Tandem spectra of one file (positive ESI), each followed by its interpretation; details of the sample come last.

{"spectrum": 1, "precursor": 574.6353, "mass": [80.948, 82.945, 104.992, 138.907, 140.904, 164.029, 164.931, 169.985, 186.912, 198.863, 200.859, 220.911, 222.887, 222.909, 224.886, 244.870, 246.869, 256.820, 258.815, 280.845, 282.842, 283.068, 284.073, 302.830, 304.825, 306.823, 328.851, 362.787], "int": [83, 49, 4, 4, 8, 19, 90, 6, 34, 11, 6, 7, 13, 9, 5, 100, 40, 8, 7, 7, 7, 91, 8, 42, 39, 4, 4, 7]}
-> Likely inorganic or metal-containing ion.

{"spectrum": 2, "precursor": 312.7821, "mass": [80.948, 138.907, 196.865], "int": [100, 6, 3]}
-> Likely inorganic or metal-containing ion.

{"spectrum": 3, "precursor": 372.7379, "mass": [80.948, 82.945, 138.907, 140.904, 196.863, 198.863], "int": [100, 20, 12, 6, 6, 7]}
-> Likely inorganic or metal-containing ion.

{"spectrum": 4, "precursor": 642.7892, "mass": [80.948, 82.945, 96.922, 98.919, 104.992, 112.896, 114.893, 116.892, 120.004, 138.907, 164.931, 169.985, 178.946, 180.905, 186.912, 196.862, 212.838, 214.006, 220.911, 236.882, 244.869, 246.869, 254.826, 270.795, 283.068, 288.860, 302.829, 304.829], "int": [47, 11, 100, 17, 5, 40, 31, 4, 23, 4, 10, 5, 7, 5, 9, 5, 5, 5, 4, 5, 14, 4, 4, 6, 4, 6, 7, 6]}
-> Likely inorganic or metal-containing ion.

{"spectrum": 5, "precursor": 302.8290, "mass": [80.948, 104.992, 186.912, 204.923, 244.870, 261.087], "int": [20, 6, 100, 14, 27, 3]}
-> Likely inorganic or metal-containing ion.

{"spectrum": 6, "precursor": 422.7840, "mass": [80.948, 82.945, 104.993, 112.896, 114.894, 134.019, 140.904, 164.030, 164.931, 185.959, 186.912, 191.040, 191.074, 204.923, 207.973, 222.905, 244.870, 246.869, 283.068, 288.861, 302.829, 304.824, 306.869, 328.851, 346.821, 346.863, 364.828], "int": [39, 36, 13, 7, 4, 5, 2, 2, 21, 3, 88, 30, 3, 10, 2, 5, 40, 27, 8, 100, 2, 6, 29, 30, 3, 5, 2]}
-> Likely inorganic or metal-containing ion.

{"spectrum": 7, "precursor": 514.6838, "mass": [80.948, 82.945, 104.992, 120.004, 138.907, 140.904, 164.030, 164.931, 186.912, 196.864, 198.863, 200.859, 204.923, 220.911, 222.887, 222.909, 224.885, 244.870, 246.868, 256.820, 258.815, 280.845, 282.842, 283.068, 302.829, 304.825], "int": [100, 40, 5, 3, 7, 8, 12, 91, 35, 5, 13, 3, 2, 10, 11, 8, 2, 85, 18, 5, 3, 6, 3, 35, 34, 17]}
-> Likely inorganic or metal-containing ion.

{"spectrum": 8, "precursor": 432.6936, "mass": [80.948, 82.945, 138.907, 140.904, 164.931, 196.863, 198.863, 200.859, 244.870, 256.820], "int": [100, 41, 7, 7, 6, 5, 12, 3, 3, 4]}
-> Likely inorganic or metal-containing ion.

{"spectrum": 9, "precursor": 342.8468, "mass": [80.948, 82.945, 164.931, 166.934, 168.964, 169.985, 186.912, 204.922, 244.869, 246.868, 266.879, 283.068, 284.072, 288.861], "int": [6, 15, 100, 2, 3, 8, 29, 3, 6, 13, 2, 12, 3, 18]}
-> Likely inorganic or metal-containing ion.

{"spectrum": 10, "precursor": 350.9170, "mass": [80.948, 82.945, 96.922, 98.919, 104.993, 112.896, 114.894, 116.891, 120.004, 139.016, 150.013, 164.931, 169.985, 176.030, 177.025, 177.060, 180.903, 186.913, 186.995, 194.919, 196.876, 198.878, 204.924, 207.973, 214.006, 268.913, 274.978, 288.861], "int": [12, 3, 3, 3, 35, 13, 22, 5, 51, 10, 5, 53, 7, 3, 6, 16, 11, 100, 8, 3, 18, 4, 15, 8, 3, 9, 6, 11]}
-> Likely inorganic or metal-containing ion.

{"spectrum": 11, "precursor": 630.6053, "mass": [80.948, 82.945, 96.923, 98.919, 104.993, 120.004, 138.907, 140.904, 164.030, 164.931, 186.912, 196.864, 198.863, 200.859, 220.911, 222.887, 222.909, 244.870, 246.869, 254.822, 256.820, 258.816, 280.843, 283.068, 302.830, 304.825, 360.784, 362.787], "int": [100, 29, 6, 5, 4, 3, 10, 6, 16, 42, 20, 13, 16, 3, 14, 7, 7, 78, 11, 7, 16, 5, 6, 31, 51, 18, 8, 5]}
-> Likely inorganic or metal-containing ion.

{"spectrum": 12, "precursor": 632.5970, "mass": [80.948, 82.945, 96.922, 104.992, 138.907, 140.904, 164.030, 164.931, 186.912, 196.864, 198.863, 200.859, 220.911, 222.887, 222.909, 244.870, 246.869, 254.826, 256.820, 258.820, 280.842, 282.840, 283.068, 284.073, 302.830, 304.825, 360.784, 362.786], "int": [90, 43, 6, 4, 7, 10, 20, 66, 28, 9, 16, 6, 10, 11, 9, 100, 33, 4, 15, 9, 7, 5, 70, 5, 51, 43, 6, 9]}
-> Likely inorganic or metal-containing ion.

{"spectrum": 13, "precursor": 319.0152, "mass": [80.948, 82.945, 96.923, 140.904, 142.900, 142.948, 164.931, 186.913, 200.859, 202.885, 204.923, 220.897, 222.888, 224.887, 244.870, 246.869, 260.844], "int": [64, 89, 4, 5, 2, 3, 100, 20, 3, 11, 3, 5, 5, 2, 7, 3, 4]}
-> Likely inorganic or metal-containing ion.

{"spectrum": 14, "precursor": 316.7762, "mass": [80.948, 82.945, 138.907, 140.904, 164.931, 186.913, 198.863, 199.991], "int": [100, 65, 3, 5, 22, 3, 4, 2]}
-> Likely inorganic or metal-containing ion.

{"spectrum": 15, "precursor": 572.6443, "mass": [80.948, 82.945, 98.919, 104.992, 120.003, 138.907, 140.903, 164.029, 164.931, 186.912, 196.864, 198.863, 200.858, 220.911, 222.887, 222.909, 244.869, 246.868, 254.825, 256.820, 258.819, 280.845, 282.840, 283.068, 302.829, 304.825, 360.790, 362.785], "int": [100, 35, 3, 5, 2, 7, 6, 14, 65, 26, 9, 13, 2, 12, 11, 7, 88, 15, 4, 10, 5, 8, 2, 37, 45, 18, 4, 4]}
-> Likely inorganic or metal-containing ion.

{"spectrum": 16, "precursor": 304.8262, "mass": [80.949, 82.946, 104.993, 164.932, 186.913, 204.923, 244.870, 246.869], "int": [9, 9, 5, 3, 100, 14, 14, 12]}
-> Likely inorganic or metal-containing ion.

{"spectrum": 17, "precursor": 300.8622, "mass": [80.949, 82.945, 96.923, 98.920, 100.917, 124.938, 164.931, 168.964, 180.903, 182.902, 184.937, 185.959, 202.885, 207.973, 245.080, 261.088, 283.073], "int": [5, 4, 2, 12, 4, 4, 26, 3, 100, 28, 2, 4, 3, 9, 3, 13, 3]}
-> Likely inorganic or metal-containing ion.

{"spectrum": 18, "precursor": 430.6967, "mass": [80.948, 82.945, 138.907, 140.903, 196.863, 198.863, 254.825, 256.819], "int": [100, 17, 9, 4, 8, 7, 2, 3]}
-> Likely inorganic or metal-containing ion.

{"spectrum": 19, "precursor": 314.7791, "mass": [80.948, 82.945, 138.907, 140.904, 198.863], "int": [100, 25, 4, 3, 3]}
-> Likely inorganic or metal-containing ion.

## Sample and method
Source given for the study: Rattus norvegicus
Mass spectrometer: Thermo Q Exactive HF-X Orbitrap
Sample metadata: method: positive ion mode, reversed phase HSS T3; material: Rat H9C2 cell line; chromatography: Reversed phase; ACQUITY UPLC HSS T3 (100 x 2.1mm,1.8um)
Title: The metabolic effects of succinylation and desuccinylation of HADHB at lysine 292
